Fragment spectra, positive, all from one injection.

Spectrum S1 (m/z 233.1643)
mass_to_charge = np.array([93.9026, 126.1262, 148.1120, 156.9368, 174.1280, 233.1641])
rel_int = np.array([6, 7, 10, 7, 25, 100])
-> C14H21N2O+; most likely C14H20N2O as [M+H]+. No structure assigned. Retention time: 587 s.
Annotated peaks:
  148.1120 C10H14N+
  174.1280 C12H16N+
  233.1641 C14H21N2O+ precursor

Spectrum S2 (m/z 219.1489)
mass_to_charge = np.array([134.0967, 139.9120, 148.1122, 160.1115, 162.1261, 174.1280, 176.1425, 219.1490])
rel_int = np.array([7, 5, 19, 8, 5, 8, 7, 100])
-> C13H19N2O+; most likely C13H18N2O as [M+H]+. No structure assigned. Retention time: 583 s.
Annotated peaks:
  134.0967 C9H12N+
  148.1122 C10H14N+
  160.1115 C11H14N+
  174.1280 C12H16N+
  176.1425 C12H18N+
  219.1490 C13H19N2O+ precursor

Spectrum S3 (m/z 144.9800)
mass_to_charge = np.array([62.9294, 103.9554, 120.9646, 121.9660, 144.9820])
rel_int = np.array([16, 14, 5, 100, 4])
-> Likely inorganic or metal-containing ion. This scan alone may not settle the call. Retention time: 579 s.

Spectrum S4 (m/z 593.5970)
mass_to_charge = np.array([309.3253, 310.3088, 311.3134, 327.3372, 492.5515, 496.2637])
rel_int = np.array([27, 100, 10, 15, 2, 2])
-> [M+H]+ of C38H76N2O2; probably CCCCCCCCCCCCCCCCCC(=O)NCCNC(=O)CCCCCCCCCCCCCCCCC or a near isomer. Likely class: Fatty Acyls. Retention time: 589 s.
Annotated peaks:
  309.3253 C20H41N2+
  310.3088 C20H40NO+
  327.3372 C20H43N2O+
Candidates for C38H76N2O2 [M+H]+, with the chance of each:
  CCCCCCCCCCCCCCCCCC(=O)NCCNC(=O)CCCCCCCCCCCCCCCCC (0.75)
  none of these (0.25)

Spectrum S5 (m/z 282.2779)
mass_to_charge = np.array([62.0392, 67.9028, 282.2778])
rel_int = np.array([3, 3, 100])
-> Best ion formula, uncertain: C18H36NO+. This scan alone may not settle the call. Retention time: 602 s.

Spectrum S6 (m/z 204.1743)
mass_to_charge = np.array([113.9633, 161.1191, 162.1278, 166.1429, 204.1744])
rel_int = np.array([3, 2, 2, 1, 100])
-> Best ion formula, uncertain: C14H22N+. Retention time: 587 s.

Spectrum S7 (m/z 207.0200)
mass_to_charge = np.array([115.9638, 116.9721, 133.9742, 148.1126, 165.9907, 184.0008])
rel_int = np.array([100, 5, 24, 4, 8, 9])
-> Likely inorganic or metal-containing ion. This scan alone may not settle the call. Retention time: 582 s.

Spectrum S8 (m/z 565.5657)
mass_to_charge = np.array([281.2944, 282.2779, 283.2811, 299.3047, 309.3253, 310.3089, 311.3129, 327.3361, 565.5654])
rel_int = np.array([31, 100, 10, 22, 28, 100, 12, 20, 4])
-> [M+H]+ of C36H72N2O2; probably N-[2-(hexadecanoylamino)ethyl]octadecanamide, CCCCCCCCCCCCCCCCCC(=O)NCCNC(=O)CCCCCCCCCCCCCCC or a near isomer. Likely class: Fatty Acyls. Retention time: 599 s.
Annotated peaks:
  281.2944 C18H37N2+
  282.2779 C18H36NO+
  299.3047 C18H39N2O+
  309.3253 C20H41N2+
  310.3089 C20H40NO+
  327.3361 C20H43N2O+
  565.5654 C36H73N2O2+ precursor
Candidates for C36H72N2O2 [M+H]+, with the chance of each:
  N-[2-(hexadecanoylamino)ethyl]octadecanamide, CCCCCCCCCCCCCCCCCC(=O)NCCNC(=O)CCCCCCCCCCCCCCC (0.73)
  none of these (0.27)

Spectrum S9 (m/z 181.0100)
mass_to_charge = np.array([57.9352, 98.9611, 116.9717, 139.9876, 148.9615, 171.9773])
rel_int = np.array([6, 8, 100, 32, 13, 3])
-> Likely inorganic or metal-containing ion. Retention time: 581 s.

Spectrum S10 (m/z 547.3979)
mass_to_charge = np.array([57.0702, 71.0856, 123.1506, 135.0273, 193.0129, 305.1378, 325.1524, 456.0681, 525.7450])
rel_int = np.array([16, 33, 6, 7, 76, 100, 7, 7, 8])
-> C33H55O6+; most likely C33H54O6 as [M+H]+. No structure assigned. Likely class: Benzene and substituted derivatives. Retention time: 607 s.
Annotated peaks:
  57.0702 C4H9+
  71.0856 C5H11+
  193.0129 C9H5O5+
  305.1378 C17H21O5+
Candidates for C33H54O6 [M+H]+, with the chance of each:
  Tris(2-ethylhexyl)trimellitate, CCCCC(CC)COC(=O)c1ccc(C(=O)OCC(CC)CCCC)c(C(=O)OCC(CC)CCCC)c1 (0.30)
  tris(6-methylheptyl) benzene-1,2,4-tricarboxylate, CC(C)CCCCCOC(=O)c1ccc(C(=O)OCCCCCC(C)C)c(C(=O)OCCCCCC(C)C)c1 (0.12)
  trioctyl benzene-1,2,4-tricarboxylate, CCCCCCCCOC(=O)c1ccc(C(=O)OCCCCCCCC)c(C(=O)OCCCCCCCC)c1 (0.11)
  tris(2-ethylhexyl) benzene-1,2,3-tricarboxylate, CCCCC(CC)COC(=O)c1cccc(C(=O)OCC(CC)CCCC)c1C(=O)OCC(CC)CCCC (0.04)
  tris(6-methylheptyl) benzene-1,2,3-tricarboxylate, CC(C)CCCCCOC(=O)c1cccc(C(=O)OCCCCCC(C)C)c1C(=O)OCCCCCC(C)C (0.04)
  none of these (0.39)

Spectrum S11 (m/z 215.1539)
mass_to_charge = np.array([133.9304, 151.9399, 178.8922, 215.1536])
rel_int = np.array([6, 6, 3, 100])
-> Likely inorganic or metal-containing ion. This scan alone may not settle the call. Retention time: 587 s.

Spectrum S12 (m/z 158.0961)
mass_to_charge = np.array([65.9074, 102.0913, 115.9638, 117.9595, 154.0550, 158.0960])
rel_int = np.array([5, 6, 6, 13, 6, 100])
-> Likely inorganic or metal-containing ion. This scan alone may not settle the call. Retention time: 600 s.

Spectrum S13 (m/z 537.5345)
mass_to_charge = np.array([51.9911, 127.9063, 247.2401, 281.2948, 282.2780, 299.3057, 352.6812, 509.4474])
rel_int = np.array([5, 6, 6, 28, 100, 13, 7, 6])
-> [M+H]+ of C34H68N2O2; probably N-[2-(hexadecanoylamino)ethyl]hexadecanamide, CCCCCCCCCCCCCCCC(=O)NCCNC(=O)CCCCCCCCCCCCCCC or a near isomer. Likely class: Fatty Acyls. Retention time: 581 s.
Annotated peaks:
  281.2948 C18H37N2+
  282.2780 C18H36NO+
  299.3057 C18H39N2O+
Candidates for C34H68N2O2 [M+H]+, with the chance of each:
  N-[2-(hexadecanoylamino)ethyl]hexadecanamide, CCCCCCCCCCCCCCCC(=O)NCCNC(=O)CCCCCCCCCCCCCCC (0.71)
  2-hexyl-N-[2-(2-hexyldecanoylamino)ethyl]decanamide, CCCCCCCCC(CCCCCC)C(=O)NCCNC(=O)C(CCCCCC)CCCCCCCC (0.04)
  none of these (0.25)

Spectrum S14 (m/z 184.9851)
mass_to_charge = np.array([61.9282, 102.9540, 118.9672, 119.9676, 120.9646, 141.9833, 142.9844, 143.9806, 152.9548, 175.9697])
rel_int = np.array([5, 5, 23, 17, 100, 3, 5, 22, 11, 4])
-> Likely inorganic or metal-containing ion. Retention time: 597 s.

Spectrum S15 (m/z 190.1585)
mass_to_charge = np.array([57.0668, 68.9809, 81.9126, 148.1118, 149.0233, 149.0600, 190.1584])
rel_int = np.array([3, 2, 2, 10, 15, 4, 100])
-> The ion is C13H20N+. This scan alone may not settle the call. Retention time: 605 s.

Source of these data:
Organism: Rattus
Instrument: Q Exactive
Preparation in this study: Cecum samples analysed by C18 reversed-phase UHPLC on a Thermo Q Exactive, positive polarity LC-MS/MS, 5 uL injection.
Material: cecum
Method: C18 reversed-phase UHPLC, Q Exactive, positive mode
Title: SEED - Rat Cecum
Keywords: SEED, CMI, rat, cecum
